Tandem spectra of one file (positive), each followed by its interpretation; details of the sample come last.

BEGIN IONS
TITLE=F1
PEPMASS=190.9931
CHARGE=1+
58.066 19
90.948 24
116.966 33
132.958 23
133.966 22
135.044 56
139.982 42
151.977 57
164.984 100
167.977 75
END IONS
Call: Likely inorganic or metal-containing ion. Retention 37 s.

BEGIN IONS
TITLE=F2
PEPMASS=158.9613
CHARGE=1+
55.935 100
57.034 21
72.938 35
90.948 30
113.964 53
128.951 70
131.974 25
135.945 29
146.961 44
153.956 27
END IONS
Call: Likely inorganic or metal-containing ion. Retention 40 s.

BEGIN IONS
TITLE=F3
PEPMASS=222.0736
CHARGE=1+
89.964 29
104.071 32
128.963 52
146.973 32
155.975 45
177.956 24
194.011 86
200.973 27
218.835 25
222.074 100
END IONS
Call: Tentative composition C9H13NNaO4+. Another ion of the same compound would help confirm this. Much of the strong signal is not assigned to this ion. Retention 40 s.

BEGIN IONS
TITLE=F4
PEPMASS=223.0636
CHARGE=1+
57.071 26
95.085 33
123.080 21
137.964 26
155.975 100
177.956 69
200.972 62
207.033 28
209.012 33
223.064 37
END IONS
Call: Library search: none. Formula: undetermined. Small ions: 95.085 C7H11+. Retention 45 s.

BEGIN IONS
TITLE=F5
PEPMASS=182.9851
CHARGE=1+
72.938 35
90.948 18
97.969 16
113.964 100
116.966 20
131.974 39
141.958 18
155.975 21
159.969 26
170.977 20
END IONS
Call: Likely inorganic or metal-containing ion. Retention 46 s.

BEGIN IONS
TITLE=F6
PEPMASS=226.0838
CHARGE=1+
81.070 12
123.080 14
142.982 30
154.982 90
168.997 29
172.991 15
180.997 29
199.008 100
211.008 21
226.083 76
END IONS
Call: Tentative composition C12H13NNaO2+. Another ion of the same compound would help confirm this. Much of the strong signal is not assigned to this ion. Retention 47 s.

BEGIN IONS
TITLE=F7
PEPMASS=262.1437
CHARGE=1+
74.097 16 C4H12N+
81.070 7 C6H9+
95.086 14 C7H11+
109.101 9 C8H13+
188.107 9 C12H14NO+ loss of C3H6O2
190.123 10 C12H16NO+ loss of C3H4O2
216.102 27 C13H14NO2+ loss of C2H6O
233.104 9 C13H15NO3+•
234.113 31 C13H16NO3+ loss of C2H4
262.144 100 C15H20NO3+ (precursor)
END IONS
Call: Likely formula C15H19NO3 ([M+H]+, ion C15H20NO3+). Retention 47 s.
Candidates for C15H19NO3 [M+H]+, with the chance of each: ethyl 1-ethyl-5-methoxy-2-methyl-1H-indole-3-carboxylate, CCOC(=O)c1c(C)n(CC)c2ccc(OC)cc12, p=0.10; ethyl 1-ethyl-5-hydroxy-2,6-dimethylindole-3-carboxylate, CCOC(=O)c1c(C)n(CC)c2cc(C)c(O)cc12, p=0.05; ethyl 5-hydroxy-2-methyl-1-propylindole-3-carboxylate, CCCn1c(C)c(C(=O)OCC)c2cc(O)ccc21, p=0.03; other, p=0.82

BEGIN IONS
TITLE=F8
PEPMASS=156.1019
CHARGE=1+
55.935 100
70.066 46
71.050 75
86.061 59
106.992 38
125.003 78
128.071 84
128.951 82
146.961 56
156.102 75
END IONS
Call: Tentative composition C8H14NO2+. Much of the strong signal is not assigned to this ion. Retention 48 s.

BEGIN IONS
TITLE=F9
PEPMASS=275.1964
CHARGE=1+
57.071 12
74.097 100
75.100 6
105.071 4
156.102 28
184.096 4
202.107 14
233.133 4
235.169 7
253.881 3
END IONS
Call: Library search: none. Tentative formulas, best first: C13H27N2O4+ (score 0.39, explains 40%). Small ions: 156.102 C8H14NO2+, 74.097 C4H12N+. Retention 48 s.

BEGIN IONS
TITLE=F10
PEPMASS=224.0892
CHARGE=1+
57.070 7 C4H9+
81.070 7 C6H9+
95.086 7 C7H11+
111.044 10 C6H7O2+
155.975 22
177.956 14
197.012 7
200.972 9
217.844 19
224.089 100 C9H15NNaO4+ (precursor)
END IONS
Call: Tentative composition C9H15NNaO4+. Another ion of the same compound would help confirm this. Retention 48 s.

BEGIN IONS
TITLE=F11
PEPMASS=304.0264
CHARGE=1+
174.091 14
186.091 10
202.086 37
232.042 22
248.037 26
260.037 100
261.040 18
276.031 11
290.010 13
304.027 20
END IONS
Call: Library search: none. Formula: undetermined. Mass differences fit CO to 276.031, CO2 to 260.037. Retention 50 s.

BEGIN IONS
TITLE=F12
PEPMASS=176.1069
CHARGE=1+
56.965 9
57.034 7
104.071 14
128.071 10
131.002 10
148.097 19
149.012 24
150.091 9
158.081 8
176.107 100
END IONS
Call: Tentative composition C11H14NO+. Retention 50 s.

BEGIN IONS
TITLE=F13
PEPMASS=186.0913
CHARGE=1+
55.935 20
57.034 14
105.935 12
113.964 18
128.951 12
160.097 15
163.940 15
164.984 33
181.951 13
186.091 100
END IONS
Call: Tentative composition C12H12NO+. Another ion of the same compound would help confirm this. Retention 50 s.

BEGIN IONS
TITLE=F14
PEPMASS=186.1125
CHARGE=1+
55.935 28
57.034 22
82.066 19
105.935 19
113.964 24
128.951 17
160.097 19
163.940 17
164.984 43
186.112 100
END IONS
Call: Tentative composition C9H16NO3+. This spectrum alone may not be enough to confirm it. Retention 52 s.

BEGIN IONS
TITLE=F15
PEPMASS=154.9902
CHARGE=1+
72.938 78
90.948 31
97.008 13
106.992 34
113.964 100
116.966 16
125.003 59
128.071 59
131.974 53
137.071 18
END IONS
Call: Likely iron adduct ion: FeC4H7N2O+. Retention 52 s.

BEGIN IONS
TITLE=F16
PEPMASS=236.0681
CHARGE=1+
57.071 16 C4H9+
69.071 10 C5H9+
81.070 10 C6H9+
83.086 9 C6H11+
89.060 28 C4H9O2+
95.086 13 C7H11+
177.992 12
213.923 12
220.096 21
236.068 100 C10H15KNO3+ (precursor)
END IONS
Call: Tentative composition C10H15KNO3+. Another ion of the same compound would help confirm this. Retention 53 s.

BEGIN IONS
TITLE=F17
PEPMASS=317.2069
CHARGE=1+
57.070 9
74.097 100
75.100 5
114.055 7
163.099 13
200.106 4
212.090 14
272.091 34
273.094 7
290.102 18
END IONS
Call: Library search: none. Formula: undetermined. Small ions: 114.055 C5H8NO2+, 74.097 C4H12N+, 57.070 C4H9+. Retention 54 s.

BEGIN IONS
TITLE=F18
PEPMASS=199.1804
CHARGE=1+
57.034 16 C3H5O+
72.045 13 C3H6NO+
74.097 100 C4H12N+
100.076 31 C5H10NO+ loss of C6H13N
128.071 12
128.951 13
155.974 15
172.097 30
177.956 14
199.180 21 C11H23N2O+ (precursor)
END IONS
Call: Tentative composition C11H23N2O+. Retention 55 s.
Candidates for C11H22N2O [M+H]+, with the chance of each: 3-cyclohexyl-1,1-diethylurea, CCN(CC)C(=O)NC1CCCCC1, p=0.10; other, p=0.90

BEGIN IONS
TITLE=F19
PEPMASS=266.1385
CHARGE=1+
57.071 18 C4H9+
74.097 66 C4H12N+
150.091 92 C9H12NO+
152.107 22 C9H14NO+
192.101 16
204.102 14 C12H14NO2+ loss of C2H6O2
220.097 19 C12H14NO3+ loss of C2H6O
248.127 13
250.107 55 C13H16NO4+ loss of CH4
266.138 100 C14H20NO4+ (precursor)
END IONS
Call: Tentative composition C14H20NO4+. Retention 56 s.

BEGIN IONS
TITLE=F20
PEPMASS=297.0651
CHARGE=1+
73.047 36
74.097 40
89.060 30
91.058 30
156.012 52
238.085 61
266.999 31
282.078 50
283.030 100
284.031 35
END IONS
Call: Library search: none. Formula: undetermined. Small ions: 89.060 C4H9O2+, 74.097 C4H12N+. Commonly read as 89.060 (polyethylene glycol unit), though other structures fit. Retention 57 s.

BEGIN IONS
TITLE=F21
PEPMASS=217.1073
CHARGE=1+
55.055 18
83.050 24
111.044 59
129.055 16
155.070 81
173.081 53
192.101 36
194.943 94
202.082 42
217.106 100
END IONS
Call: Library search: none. Formula: undetermined. Mass differences fit C6H10O5 to 55.055. Small ions: 155.070 C8H11O3+, 129.055 C6H9O3+, 111.044 C6H7O2+, 83.050 C5H7O+, 55.055 C4H7+. Retention 59 s.

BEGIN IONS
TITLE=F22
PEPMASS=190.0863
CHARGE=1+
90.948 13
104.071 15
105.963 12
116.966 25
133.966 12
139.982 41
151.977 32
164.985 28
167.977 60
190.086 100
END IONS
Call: Tentative composition C11H12NO2+. Much of the strong signal is not assigned to this ion. Retention 60 s.

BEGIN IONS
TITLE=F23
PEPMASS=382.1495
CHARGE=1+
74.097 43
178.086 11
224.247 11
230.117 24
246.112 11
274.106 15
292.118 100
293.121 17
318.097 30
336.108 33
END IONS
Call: Tentative composition C18H24NO8+. Retention 60 s.

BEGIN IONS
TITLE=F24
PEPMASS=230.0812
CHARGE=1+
194.944 2
212.071 100 C13H10NO2+ loss of H2O
213.074 16
214.088 4
218.849 2
230.081 20 C13H12NO3+ (precursor)
END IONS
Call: Tentative composition C13H12NO3+. This spectrum alone may not be enough to confirm it. Retention 63 s.
Candidates for C13H11NO3 [M+H]+, with the chance of each: 5-anilino-2-hydroxybenzoic acid, O=C(O)c1cc(Nc2ccccc2)ccc1O, p=0.11; 6-hydroxy-7a-pyridin-2-yl-6,7-dihydro-1-benzofuran-2-one, O=C1C=C2C=CC(O)CC2(c2ccccn2)O1, p=0.04; other, p=0.85

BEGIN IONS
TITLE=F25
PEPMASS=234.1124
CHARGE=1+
57.070 11 C4H9+
73.029 7 C3H5O2+
95.086 6 C7H11+
176.107 19 C11H14NO+ loss of C2H2O2
191.094 7
204.102 48 C12H14NO2+ loss of CH2O
205.105 7
206.117 30 C12H16NO2+ loss of CO
213.923 8
234.112 100 C13H16NO3+ (precursor)
END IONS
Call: Likely formula C13H15NO3 ([M+H]+, ion C13H16NO3+). Retention 64 s.

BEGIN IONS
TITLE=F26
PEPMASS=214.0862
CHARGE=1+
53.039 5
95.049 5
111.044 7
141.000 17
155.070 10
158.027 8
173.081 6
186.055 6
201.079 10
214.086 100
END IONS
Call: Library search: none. Formula: undetermined. Mass differences fit C2H4 to 186.055. Small ions: 95.049 C6H7O+. Retention 66 s.

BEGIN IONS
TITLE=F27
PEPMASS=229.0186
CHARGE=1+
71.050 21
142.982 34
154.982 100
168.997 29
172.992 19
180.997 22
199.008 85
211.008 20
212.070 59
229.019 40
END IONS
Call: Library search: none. Formula: undetermined. Mass differences fit H2O to 211.008, CH2O to 199.008, C2H4O2 to 168.997. Small ions: 71.050 C4H7O+. Retention 69 s.

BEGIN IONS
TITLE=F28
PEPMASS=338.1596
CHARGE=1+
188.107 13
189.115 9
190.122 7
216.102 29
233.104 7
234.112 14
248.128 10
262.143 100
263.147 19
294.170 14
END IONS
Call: Tentative composition C17H24NO6+. Retention 72 s.

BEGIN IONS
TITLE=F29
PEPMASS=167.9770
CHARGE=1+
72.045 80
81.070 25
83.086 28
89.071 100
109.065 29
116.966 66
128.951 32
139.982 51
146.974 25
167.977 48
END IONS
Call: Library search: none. Formula: undetermined. Mass differences fit CO to 139.982. Retention 73 s.

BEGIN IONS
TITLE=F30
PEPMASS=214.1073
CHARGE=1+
53.039 34 C4H5+
95.050 32 C6H7O+
101.060 39 C5H9O2+
111.044 43 C6H7O2+
126.092 63 C7H12NO+ loss of C3H4O3
141.000 100
154.086 70 C8H12NO2+ loss of C2H4O2
155.070 48 C8H11O3+ loss of C2H5NO
158.027 40
173.081 32 C8H13O4+ loss of C2H3N
END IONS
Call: Ion formula C10H16NO4+; adduct and structure open. Retention 73 s.

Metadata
Acquired on: Q Exactive HF
Preparation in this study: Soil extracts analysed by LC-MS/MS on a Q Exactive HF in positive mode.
Sample: run type: pooled QC
Title: Tuebingen Forest Soil Meta-Metabolome
